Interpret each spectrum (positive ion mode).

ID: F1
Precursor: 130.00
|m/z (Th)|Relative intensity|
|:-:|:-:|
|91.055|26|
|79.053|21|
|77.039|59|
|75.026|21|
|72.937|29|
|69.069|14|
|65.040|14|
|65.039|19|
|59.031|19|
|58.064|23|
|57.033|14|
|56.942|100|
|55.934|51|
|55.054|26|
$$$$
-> Not annotated. tR 7.8 min.

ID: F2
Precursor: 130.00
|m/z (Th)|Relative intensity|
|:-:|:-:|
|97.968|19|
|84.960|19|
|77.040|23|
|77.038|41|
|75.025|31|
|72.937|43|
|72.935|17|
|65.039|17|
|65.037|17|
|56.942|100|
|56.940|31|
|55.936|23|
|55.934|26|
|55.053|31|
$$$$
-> No annotation. tR 7.8 min.

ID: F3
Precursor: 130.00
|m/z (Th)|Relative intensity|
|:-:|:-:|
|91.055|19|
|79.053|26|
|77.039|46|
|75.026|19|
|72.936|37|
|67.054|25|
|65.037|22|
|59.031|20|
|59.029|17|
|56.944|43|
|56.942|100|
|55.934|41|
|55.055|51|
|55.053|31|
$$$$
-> No confident match or formula. tR 7.9 min.

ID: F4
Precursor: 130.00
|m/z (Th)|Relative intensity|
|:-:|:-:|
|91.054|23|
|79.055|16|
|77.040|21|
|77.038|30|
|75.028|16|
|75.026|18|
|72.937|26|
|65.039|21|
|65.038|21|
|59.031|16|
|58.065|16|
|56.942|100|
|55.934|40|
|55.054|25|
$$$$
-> No confident match or formula. tR 7.9 min.

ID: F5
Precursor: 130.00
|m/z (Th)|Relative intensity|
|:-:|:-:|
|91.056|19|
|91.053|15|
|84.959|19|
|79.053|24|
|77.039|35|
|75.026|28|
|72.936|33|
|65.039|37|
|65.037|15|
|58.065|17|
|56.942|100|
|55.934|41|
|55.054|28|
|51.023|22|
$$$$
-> Unassigned. tR 7.9 min.

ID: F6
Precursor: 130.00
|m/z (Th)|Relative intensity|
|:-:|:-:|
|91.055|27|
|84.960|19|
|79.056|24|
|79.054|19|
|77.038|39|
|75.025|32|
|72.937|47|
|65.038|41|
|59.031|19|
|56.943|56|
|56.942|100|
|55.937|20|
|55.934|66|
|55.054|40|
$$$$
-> Unknown. tR 7.9 min.

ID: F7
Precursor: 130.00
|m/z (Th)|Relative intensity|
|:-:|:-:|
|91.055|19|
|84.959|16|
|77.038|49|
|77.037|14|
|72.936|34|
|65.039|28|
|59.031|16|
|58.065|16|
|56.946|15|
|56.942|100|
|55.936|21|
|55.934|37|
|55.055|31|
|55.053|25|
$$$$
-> No annotation. tR 8.1 min.

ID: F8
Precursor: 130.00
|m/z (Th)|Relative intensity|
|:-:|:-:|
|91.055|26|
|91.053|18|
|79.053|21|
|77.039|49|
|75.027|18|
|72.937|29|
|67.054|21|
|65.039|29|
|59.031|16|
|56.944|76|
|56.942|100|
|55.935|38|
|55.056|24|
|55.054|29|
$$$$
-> Unknown. tR 8.2 min.

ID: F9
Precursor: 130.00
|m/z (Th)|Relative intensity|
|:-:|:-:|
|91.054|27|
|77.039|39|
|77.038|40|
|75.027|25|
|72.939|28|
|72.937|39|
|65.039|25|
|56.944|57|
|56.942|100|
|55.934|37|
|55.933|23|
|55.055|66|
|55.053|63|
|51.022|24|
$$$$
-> No annotation. tR 8.3 min.

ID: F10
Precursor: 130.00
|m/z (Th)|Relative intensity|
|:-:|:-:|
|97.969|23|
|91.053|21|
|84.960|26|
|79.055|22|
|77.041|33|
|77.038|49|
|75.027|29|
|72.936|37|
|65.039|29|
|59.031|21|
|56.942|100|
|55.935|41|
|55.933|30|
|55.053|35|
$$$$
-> No annotation. tR 8.3 min.

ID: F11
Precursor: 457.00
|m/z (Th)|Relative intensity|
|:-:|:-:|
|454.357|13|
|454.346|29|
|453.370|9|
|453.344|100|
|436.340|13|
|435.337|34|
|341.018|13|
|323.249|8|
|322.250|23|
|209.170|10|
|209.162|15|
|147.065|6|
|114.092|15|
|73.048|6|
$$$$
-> Low-mass fragments fit 147.065 C6H11O4+, 114.092 C6H12NO+. tR 8.4 min.

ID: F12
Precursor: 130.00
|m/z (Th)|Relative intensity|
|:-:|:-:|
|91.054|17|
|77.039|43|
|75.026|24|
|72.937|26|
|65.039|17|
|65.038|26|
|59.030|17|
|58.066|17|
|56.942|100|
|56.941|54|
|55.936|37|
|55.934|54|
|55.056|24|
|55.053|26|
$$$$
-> Not annotated. tR 8.4 min.

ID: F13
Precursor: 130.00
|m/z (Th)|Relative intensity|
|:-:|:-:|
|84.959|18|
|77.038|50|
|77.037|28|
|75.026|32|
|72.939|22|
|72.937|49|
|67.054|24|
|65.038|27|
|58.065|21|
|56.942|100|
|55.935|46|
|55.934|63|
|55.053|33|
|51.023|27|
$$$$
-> Unassigned. tR 8.4 min.

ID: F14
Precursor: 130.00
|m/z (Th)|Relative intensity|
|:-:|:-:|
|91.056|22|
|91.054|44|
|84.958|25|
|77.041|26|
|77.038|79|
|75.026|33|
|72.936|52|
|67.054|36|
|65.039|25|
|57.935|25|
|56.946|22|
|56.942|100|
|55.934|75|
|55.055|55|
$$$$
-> No annotation. tR 8.5 min.

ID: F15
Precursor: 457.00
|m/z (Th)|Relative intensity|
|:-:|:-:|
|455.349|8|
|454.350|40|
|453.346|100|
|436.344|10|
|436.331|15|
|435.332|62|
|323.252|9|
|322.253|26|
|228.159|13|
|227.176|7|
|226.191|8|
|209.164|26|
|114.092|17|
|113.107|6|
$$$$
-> Low-mass fragments fit 114.092 C6H12NO+, 113.107 C6H13N2+. tR 8.5 min.

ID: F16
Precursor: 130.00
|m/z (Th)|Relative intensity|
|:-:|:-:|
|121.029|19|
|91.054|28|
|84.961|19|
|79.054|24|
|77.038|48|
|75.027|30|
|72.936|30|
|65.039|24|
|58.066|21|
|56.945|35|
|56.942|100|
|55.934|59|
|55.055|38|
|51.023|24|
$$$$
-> Not annotated. tR 8.5 min.

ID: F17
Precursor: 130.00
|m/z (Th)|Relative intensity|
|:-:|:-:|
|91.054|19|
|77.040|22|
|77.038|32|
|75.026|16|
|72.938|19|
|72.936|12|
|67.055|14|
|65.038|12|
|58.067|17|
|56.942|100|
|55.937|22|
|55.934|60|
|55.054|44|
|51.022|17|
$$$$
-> Not annotated. tR 8.5 min.

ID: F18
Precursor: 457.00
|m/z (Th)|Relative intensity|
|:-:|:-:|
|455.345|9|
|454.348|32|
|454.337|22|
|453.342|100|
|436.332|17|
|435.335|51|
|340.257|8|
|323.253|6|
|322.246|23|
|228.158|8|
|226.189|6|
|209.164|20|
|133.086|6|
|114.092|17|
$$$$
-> Low-mass fragments fit 133.086 C6H13O3+, 114.092 C6H12NO+. tR 8.5 min.

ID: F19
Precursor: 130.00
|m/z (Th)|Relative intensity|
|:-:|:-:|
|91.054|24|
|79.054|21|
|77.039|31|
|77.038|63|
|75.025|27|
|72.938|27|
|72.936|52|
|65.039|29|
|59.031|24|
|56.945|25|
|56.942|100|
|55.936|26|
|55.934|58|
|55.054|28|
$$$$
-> Unassigned. tR 8.5 min.

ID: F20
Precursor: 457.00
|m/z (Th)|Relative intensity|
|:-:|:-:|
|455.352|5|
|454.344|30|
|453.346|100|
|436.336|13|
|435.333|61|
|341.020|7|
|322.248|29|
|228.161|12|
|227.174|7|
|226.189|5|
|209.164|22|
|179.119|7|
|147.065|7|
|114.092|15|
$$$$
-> Low-mass fragments fit 147.065 C6H11O4+, 114.092 C6H12NO+. tR 8.6 min.

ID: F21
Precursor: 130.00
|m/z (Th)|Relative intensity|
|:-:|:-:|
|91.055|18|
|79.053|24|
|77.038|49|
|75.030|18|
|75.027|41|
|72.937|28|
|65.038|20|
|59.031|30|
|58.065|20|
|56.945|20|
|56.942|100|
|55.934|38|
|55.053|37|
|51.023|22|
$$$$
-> No confident match or formula. tR 8.6 min.

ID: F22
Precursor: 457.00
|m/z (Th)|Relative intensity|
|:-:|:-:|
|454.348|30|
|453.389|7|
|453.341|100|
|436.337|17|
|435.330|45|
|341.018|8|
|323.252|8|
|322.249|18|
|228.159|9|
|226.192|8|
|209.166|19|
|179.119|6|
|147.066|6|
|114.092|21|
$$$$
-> Low-mass fragments fit 147.066 C7H7N4+, 114.092 C6H12NO+. tR 8.6 min.

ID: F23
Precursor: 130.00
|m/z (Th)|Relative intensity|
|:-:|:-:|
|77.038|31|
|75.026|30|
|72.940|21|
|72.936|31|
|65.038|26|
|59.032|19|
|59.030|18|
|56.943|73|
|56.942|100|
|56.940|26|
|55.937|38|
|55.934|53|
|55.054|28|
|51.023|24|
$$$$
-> No confident match or formula. tR 8.7 min.

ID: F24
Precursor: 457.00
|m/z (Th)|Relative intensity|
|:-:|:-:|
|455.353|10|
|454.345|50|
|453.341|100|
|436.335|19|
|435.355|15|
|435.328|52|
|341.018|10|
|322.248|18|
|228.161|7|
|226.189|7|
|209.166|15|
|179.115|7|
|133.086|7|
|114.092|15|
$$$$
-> Low-mass fragments fit 133.086 C6H13O3+, 114.092 C6H12NO+. tR 8.7 min.

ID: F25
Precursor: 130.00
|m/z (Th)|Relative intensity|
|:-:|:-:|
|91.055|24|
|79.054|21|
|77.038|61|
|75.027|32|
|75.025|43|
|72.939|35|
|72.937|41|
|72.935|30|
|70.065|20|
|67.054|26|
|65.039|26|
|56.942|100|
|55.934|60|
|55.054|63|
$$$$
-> No confident match or formula. tR 8.7 min.

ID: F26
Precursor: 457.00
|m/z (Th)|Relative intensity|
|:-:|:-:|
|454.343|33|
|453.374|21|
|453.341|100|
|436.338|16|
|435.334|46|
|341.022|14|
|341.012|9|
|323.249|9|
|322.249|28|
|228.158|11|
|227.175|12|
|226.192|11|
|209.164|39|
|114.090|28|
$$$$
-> Not annotated. tR 8.7 min.

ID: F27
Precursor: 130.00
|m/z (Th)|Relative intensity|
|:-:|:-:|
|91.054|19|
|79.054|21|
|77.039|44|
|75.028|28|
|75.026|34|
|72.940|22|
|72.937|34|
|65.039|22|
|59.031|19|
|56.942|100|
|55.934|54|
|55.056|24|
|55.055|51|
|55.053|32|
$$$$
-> Not annotated. tR 8.7 min.

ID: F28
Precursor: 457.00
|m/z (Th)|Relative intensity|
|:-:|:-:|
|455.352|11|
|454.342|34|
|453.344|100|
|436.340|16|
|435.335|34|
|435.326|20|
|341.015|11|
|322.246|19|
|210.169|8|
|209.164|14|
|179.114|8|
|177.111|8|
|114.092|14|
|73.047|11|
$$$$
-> Low-mass fragments fit 114.092 C6H12NO+. tR 8.8 min.

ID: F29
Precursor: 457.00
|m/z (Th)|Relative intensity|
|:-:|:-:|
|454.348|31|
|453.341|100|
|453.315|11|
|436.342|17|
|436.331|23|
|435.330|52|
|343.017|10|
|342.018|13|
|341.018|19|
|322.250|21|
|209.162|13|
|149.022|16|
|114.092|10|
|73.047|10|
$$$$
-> Low-mass fragments fit 114.092 C6H12NO+. tR 8.8 min.

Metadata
Sample: run type: blank; method: in-house method, reversed-phase LC-HRMS
